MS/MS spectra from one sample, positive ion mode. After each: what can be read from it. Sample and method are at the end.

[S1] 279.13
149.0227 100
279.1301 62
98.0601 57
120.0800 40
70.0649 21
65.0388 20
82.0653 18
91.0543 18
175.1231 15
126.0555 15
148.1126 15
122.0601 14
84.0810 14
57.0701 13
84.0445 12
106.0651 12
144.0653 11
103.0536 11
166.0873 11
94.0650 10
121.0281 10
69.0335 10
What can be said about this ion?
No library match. No confident formula. Fragments with one fitting formula: 144.0653 C6H10NO3+, 122.0601 C7H8NO+, 106.0651 C7H8N+, 98.0601 C5H8NO+, 94.0650 C6H8N+, 91.0543 C7H7+, 84.0810 C5H10N+, 84.0445 C4H6NO+, 82.0653 C5H8N+, 70.0649 C4H8N+, 69.0335 C4H5O+, 65.0388 C5H5+, 57.0701 C4H9+. RT = 273 s

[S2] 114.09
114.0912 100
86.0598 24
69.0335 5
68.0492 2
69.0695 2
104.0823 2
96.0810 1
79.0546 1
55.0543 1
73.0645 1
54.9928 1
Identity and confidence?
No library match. No confident formula. Fragments with one fitting formula: 96.0810 C6H10N+, 86.0598 C4H8NO+, 69.0695 C5H9+, 69.0335 C4H5O+, 68.0492 C4H6N+, 55.0543 C4H7+. RT = 274 s

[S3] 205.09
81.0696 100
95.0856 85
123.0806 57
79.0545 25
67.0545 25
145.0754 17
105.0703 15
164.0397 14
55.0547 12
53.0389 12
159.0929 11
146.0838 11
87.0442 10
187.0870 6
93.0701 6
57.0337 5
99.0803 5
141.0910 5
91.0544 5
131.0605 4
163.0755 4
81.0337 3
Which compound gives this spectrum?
Best ion formula, uncertain: C8H14NO5+. The selected precursor is its M+1 isotope peak. RT = 273 s

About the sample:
Organism or sample type: Homo sapiens
Mass spectrometer: Q Exactive
Study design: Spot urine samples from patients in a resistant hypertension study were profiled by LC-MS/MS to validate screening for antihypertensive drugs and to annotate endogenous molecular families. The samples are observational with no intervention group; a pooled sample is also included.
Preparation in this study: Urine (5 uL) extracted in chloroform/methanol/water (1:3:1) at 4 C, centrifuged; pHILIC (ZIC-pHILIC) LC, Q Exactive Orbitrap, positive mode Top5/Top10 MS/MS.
Extract: chloroform/methanol/water (1:3:1)
Clinical group: resistant hypertension patients
Method: pHILIC, Q Exactive, positive mode MS/MS
Smoking: ExSmoker
Material: urine
Title: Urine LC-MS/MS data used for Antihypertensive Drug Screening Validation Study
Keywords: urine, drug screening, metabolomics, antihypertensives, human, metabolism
